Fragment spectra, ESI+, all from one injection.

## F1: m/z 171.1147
97.063 3 C6H9O+ loss of C2H6N2O
99.055 4 C4H7N2O+ loss of C4H8O
113.107 6 C6H13N2+ loss of C2H2O2
114.091 12 C6H12NO+ loss of C2H3NO
126.092 12 C7H12NO+ loss of CH3NO
141.102 10 C7H13N2O+ loss of CH2O
143.119 10 C7H15N2O+ loss of CO
154.083 3
169.096 3
171.112 100 C8H15N2O2+ (precursor)
ID: Likely formula C8H14N2O2 ([M+H]+, ion C8H15N2O2+). Retention 1.3 min.

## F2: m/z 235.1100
105.071 24 C8H9+
113.031 14
114.046 19
120.081 91 C8H10N+
160.076 19 C10H10NO+ loss of C2H5NO2
162.085 21
184.117 13
193.096 21 C10H13N2O2+ loss of C2H2O
207.112 87 C11H15N2O2+ loss of CO
235.108 100 C12H15N2O3+ (precursor)
ID: Best ion formula, uncertain: C12H15N2O3+. Retention 1.3 min.
Ranked candidates for C12H14N2O3 [M+H]+: CYCLO(-PHE-SER), O=C1NC(Cc2ccccc2)C(=O)NC1CO, p=0.10; other, p=0.90

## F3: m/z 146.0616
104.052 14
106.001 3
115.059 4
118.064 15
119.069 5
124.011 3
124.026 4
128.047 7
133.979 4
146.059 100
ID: Best ion formula, uncertain: C9H8NO+. Retention 1.4 min.

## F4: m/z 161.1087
103.055 14 C8H7+ loss of C2H6N2
115.056 26 C9H7+ loss of CH6N2
117.060 14
118.056 9
127.051 7
142.976 7
143.072 27
144.080 100 C10H10N+ loss of NH3
145.085 30
146.079 7
ID: Likely Tryptamine, NCCc1c[nH]c2ccccc12 (C10H12N2, [M+H]+). Likely class: Indoles and derivatives. Retention 1.5 min.
Ranked candidates for C10H12N2 [M+H]+: Tryptamine, NCCc1c[nH]c2ccccc12, p=0.77; other, p=0.23

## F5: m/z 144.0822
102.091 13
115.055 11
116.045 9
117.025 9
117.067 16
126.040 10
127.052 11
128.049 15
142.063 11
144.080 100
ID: Ion formula C10H10N+; adduct and structure open. This scan alone may not settle the call. Retention 1.5 min.

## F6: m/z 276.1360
103.053 16 C8H7+
120.081 68 C8H10N+
153.064 14 C7H9N2O2+
158.925 12
186.092 26 C12H12NO+ loss of C2H6N2O2
193.020 11
231.113 52 C13H15N2O2+ loss of CH3NO
232.113 16
247.031 12
259.108 100 C14H15N2O3+ loss of NH3
ID: [M+H]+ of C14H17N3O3; a weak lead is Cyclo(S-Phe-S-Gln), NC(=O)CCC1NC(=O)C(Cc2ccccc2)NC1=O or something close to it. Likely class: Carboxylic acids and derivatives. This scan alone may not settle the call. Retention 1.6 min.
Ranked candidates for C14H17N3O3 [M+H]+: Cyclo(S-Phe-S-Gln), NC(=O)CCC1NC(=O)C(Cc2ccccc2)NC1=O, p=0.59; other, p=0.41

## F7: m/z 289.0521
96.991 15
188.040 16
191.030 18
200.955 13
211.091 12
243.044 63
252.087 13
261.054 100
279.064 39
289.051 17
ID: Precursor loses CO to 261.054, CH2O2 to 243.044. Formula: undetermined. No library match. Retention 1.8 min.

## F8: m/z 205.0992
103.053 21 C8H7+
105.071 12 C8H9+
114.042 11
120.081 100 C8H10N+ loss of C3H3NO2
131.050 9 C9H7O+ loss of C2H6N2O
132.081 26 C9H10N+ loss of C2H3NO2
148.075 13 C9H10NO+ loss of C2H3NO
160.074 18 C10H10NO+ loss of CH3NO
177.100 30 C10H13N2O+ loss of CO
205.097 55 C11H13N2O2+ (precursor)
ID: [M+H]+ of C11H12N2O2; a weak lead is O=C1CNC(=O)C(Cc2ccccc2)N1 or something close to it. Retention 1.8 min.
Ranked candidates for C11H12N2O2 [M+H]+: O=C1CNC(=O)C(Cc2ccccc2)N1, p=0.53; other, p=0.47

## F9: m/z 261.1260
107.048 14 C7H7O+
119.048 6 C8H7O+
136.076 23 C8H10NO+
137.078 5
147.044 8 C9H7O2+
154.073 9
155.082 7 C7H11N2O2+
197.125 12
233.129 7 C13H17N2O2+ loss of CO
261.124 100
ID: [M+H]+ of C14H16N2O3; a weak lead is cyclo(tyrosyl-prolyl), O=C1NC(Cc2ccc(O)cc2)C(=O)N2CCCC12 or something close to it. Likely class: Carboxylic acids and derivatives. Retention 1.8 min.
Ranked candidates for C14H16N2O3 [M+H]+: cyclo(tyrosyl-prolyl), O=C1NC(Cc2ccc(O)cc2)C(=O)N2CCCC12, p=0.57; other, p=0.43

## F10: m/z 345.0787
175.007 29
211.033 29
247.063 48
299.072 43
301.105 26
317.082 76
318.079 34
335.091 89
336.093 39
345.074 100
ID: Precursor loses CO to 317.082, CH2O2 to 299.072. Formula: undetermined. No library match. Retention 1.8 min.

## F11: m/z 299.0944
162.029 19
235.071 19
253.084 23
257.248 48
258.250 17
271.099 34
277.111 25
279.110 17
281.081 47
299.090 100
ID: Best ion formula, uncertain: C17H15O5+. This scan alone may not settle the call. Retention 1.9 min.

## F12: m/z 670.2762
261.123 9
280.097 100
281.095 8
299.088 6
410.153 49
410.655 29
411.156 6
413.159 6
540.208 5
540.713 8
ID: Ranked ion formulas (unconfirmed): C31H44NO15+ (80% of fragment height). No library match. Retention 2.0 min.

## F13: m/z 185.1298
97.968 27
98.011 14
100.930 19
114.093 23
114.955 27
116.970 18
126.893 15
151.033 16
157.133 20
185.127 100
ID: Precursor loses CO to 157.133. By mass alone: 114.093 C6H12NO+. Formula: undetermined. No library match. Retention 2.1 min.

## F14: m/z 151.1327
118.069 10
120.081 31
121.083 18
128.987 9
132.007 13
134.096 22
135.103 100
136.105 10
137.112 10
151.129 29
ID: Formula: undetermined. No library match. Retention 2.2 min.

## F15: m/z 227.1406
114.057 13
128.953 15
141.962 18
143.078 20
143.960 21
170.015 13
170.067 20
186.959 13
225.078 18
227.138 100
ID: Best ion formula, uncertain: C11H19N2O3+. This scan alone may not settle the call. Much of the strong signal is not assigned to this ion. Retention 2.2 min.

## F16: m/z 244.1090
103.053 14 C8H7+
117.038 9
130.064 100 C9H8N+
131.068 20
133.975 8
195.047 8
200.118 9 C12H14N3+ loss of CO2
201.192 9
210.148 9
244.112 11
ID: Likely formula C13H13N3O2 ([M+H]+, ion C13H14N3O2+). Retention 2.3 min.

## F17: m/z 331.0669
235.019 21
237.054 66
245.063 22
251.084 100
255.066 44 C15H12ClN2+ loss of C2HFO2
273.070 20
285.055 37
301.037 31
303.070 41 C16H13ClFN2O+ loss of CO
313.055 44 C17H11ClFN2O+ loss of H2O
ID: Best ion formula, uncertain: C17H13ClFN2O2+. This scan alone may not settle the call. Retention 2.7 min.

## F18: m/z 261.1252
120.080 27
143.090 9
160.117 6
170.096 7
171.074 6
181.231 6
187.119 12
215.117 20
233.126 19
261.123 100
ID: Likely formula C14H16N2O3 ([M+H]+, ion C14H17N2O3+). Retention 2.9 min.

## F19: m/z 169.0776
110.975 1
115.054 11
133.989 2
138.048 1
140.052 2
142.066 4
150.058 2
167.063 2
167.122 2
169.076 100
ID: Likely formula C11H8N2 ([M+H]+, ion C11H9N2+). Retention 3.0 min.

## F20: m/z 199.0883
113.012 11
154.065 29 C11H8N+ loss of CH3NO
155.060 17 C10H7N2+ loss of C2H4O
178.966 11
179.061 14
180.067 15
181.076 100 C12H9N2+ loss of H2O
182.076 20
197.129 36
199.086 65 C12H11N2O+ (precursor)
ID: Best ion formula, uncertain: C12H11N2O+. Retention 3.0 min.
Ranked candidates for C12H10N2O [M+H]+: 2-hydroxy-1-methylpyrido[3,4-b]indole, Cc1c2nc3ccccc3c-2ccn1O, p=0.04; OCc1nc2ccccc2c2cc[nH]c12 (in silico), p=0.03; 4-Nitrosodiphenylamine, O=Nc1ccc(Nc2ccccc2)cc1, p=0.03; other, p=0.90

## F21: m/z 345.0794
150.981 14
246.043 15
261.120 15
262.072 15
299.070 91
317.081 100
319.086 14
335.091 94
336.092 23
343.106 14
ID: Precursor loses CO to 317.081, CH2O2 to 299.070. Formula: undetermined. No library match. Retention 3.1 min.

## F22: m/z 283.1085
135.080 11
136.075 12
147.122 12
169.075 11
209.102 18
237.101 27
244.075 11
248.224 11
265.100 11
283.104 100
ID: Likely formula C16H14N2O3 ([M+H]+, ion C16H15N2O3+). Retention 3.1 min.

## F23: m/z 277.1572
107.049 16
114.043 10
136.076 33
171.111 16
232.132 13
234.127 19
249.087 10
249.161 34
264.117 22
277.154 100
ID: Best ion formula, uncertain: C15H21N2O3+. Retention 3.1 min.

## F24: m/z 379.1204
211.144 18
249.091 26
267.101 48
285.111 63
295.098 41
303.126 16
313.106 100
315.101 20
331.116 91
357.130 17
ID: Precursor loses CH4S to 331.116, CH2O2 + H2O to 315.101. Formula: undetermined. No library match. Retention 3.1 min.

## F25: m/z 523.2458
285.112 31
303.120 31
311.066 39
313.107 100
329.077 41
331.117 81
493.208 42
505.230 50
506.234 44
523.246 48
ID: Precursor loses H2O to 505.230. Formula: undetermined. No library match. Retention 3.1 min.

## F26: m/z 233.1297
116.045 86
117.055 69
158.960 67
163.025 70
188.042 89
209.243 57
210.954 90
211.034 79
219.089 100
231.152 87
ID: Best ion formula, uncertain: C11H18N2NaO2+. This ion alone may not settle the call. Retention 3.1 min.

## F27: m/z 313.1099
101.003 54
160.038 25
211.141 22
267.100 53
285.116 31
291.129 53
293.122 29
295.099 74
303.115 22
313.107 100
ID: Best ion formula, uncertain: C18H17O5+. This scan alone may not settle the call. Much of the strong signal is not assigned to this ion. Retention 3.2 min.

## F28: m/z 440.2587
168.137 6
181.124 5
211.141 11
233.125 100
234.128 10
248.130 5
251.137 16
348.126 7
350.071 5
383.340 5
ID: Ranked ion formulas (unconfirmed): C23H39NO5P+ (66% of fragment height). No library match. Retention 3.2 min.

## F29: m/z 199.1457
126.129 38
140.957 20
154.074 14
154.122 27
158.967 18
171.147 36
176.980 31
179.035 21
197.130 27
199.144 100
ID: Precursor loses CH3NO to 154.122. By mass alone: 126.129 C8H16N+. Formula: undetermined. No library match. Retention 3.2 min.

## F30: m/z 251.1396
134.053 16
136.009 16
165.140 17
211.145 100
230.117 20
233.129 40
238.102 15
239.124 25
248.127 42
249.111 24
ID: Precursor loses H2O to 233.129. By mass alone: 165.140 C10H17N2+. Formula: undetermined. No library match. Retention 3.4 min.

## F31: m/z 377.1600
201.066 7 C11H9N2O2+
216.088 100
217.090 10
285.115 5
345.127 20 C15H17N6O4+ loss of CH4O
377.156 57 C16H21N6O5+ (precursor)
ID: Likely formula C16H20N6O5 ([M+H]+, ion C16H21N6O5+). Retention 3.5 min.
Ranked candidates for C16H20N6O5 [M+H]+: COC(=O)NC(CCc1c(C)nc2n(C)c3nc[nH]c3c(=O)n12)C(=O)OC, p=0.44; other, p=0.56

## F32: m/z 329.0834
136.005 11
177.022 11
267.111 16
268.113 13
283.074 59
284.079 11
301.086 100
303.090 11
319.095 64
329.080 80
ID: Precursor loses CO to 301.086, CH2O2 to 283.074. Formula: undetermined. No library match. Retention 3.6 min.

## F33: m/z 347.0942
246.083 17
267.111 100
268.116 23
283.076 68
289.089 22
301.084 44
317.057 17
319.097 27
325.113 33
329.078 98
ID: Best ion formula, uncertain: C21H15O5+. This scan alone may not settle the call. Much of the strong signal is not assigned to this ion. Retention 3.6 min.

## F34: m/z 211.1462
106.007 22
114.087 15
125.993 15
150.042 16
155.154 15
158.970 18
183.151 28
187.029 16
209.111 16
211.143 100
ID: Best ion formula, uncertain: C11H19N2O2+. This scan alone may not settle the call. Much of the strong signal is not assigned to this ion. Retention 3.7 min.

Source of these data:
Sample origin: Veillonella oral taxon 158
Instrument: maXis
Sample metadata: material: biofilm extract
Data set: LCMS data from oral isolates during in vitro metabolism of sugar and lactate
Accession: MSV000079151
